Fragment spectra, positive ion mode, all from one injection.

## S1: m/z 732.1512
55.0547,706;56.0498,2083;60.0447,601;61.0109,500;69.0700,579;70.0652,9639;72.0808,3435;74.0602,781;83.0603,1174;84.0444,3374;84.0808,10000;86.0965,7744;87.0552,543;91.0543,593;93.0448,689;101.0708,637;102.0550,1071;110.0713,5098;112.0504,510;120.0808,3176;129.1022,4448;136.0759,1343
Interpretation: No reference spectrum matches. Candidate ion formulas, none certain: C31H30N3O18+ 0.54. If right, neutral C31H29N3O18, [M+H]+. Assuming C31H30N3O18+: main product ions: 136.0759 C8H10NO+, 129.1022 C6H13N2O+, 120.0808 C8H10N+, 112.0504 C4H6N3O+, 110.0713 C5H8N3+, 102.0550 C4H8NO2+, 101.0708 C4H9N2O+, 93.0448 C5H5N2+, 91.0543 C7H7+, 87.0552 C3H7N2O+, 86.0965 C5H12N+, 84.0808 C5H10N+, 84.0444 C4H6NO+, 83.0603 C4H7N2+, 74.0602 C3H8NO+, 72.0808 C4H10N+, 70.0652 C4H8N+, 69.0700 C5H9+, 60.0447 C2H6NO+, 56.0498 C3H6N+, 55.0547 C4H7+. Elutes at 6.1 min.

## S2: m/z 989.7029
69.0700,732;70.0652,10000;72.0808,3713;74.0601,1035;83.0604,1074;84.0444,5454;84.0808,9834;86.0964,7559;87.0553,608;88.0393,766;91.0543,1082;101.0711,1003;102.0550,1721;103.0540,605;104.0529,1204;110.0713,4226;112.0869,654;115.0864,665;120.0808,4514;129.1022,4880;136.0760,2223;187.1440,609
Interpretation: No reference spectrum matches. No formula scored well. Small ions: 136.0760 C8H10NO+, 129.1022 C6H13N2O+, 120.0808 C8H10N+, 115.0864 C5H11N2O+, 112.0869 C5H10N3+, 110.0713 C5H8N3+, 103.0540 C8H7+, 102.0550 C4H8NO2+, 101.0711 C4H9N2O+, 91.0543 C7H7+, 88.0393 C3H6NO2+, 87.0553 C3H7N2O+, 86.0964 C5H12N+, 84.0808 C5H10N+, 84.0444 C4H6NO+, 83.0604 C4H7N2+, 74.0601 C3H8NO+, 72.0808 C4H10N+, 70.0652 C4H8N+, 69.0700 C5H9+. Commonly read as 136.0760 (tyrosine immonium), 120.0808 (phenylalanine immonium), 110.0713 (histidine immonium), though other structures fit. Elutes at 6.0 min.

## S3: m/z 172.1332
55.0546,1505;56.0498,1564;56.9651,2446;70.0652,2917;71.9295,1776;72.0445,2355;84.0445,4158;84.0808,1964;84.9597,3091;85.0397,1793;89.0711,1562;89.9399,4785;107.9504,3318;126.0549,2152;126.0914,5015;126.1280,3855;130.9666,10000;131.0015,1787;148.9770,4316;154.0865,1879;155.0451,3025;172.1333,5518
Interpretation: C9H18NO2+; most likely C9H17NO2 as [M+H]+. No structure assigned. Elutes at 7.4 min.

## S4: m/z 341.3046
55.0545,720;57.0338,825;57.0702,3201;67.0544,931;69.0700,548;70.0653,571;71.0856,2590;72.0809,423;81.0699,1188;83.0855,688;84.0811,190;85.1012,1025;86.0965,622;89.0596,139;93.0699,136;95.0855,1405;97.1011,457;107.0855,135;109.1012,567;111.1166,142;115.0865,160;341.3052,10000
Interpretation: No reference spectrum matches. No formula scored well. Small ions: 115.0865 C5H11N2O+, 109.1012 C8H13+, 97.1011 C7H13+, 95.0855 C7H11+, 86.0965 C5H12N+, 85.1012 C6H13+, 84.0811 C5H10N+, 83.0855 C6H11+, 81.0699 C6H9+, 72.0809 C4H10N+, 71.0856 C5H11+, 70.0653 C4H8N+, 69.0700 C5H9+, 67.0544 C5H7+, 57.0702 C4H9+, 57.0338 C3H5O+, 55.0545 C4H7+. Commonly read as 86.0965 (leucine or isoleucine immonium), 70.0653 (proline immonium), though other structures fit. Elutes at 5.8 min.

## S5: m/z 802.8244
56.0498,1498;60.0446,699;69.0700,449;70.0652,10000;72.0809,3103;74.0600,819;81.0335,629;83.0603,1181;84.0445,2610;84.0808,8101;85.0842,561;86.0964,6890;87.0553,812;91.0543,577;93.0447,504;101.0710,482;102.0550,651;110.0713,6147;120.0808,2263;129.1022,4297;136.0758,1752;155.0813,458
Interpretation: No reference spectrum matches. No formula scored well. Small ions: 136.0758 C8H10NO+, 129.1022 C6H13N2O+, 120.0808 C8H10N+, 110.0713 C5H8N3+, 102.0550 C4H8NO2+, 93.0447 C5H5N2+, 91.0543 C7H7+, 87.0553 C3H7N2O+, 86.0964 C5H12N+, 84.0808 C5H10N+, 84.0445 C4H6NO+, 83.0603 C4H7N2+, 81.0335 C5H5O+, 74.0600 C3H8NO+, 72.0809 C4H10N+, 70.0652 C4H8N+, 60.0446 C2H6NO+, 56.0498 C3H6N+. Commonly read as 136.0758 (tyrosine immonium), 120.0808 (phenylalanine immonium), 110.0713 (histidine immonium), though other structures fit. Elutes at 6.2 min.

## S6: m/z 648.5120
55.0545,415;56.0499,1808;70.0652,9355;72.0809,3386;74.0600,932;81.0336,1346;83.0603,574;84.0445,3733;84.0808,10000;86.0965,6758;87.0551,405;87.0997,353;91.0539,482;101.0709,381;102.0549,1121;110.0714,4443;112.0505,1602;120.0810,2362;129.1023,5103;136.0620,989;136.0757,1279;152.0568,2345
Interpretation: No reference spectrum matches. No formula scored well. Small ions: 136.0757 C8H10NO+, 136.0620 C5H6N5+, 129.1023 C6H13N2O+, 120.0810 C8H10N+, 112.0505 C4H6N3O+, 110.0714 C5H8N3+, 102.0549 C4H8NO2+, 86.0965 C5H12N+, 84.0808 C5H10N+, 84.0445 C4H6NO+, 83.0603 C4H7N2+, 81.0336 C5H5O+, 74.0600 C3H8NO+, 72.0809 C4H10N+, 70.0652 C4H8N+, 56.0499 C3H6N+. Commonly read as 120.0810 (phenylalanine immonium), 110.0714 (histidine immonium), 86.0965 (leucine or isoleucine immonium), though other structures fit. Elutes at 6.1 min.

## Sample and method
Source: Mus musculus
Mass spectrometer: Q Exactive
Setting: duodenum
Material: small intestine tissue
Method: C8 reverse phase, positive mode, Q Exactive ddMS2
Health: Chagas disease
Treatment: Trypanosoma cruzi infection
Distance from anus: 50 cm
Time: 89 days post infection
Title: Mice GIMap Small-Intestine Positive
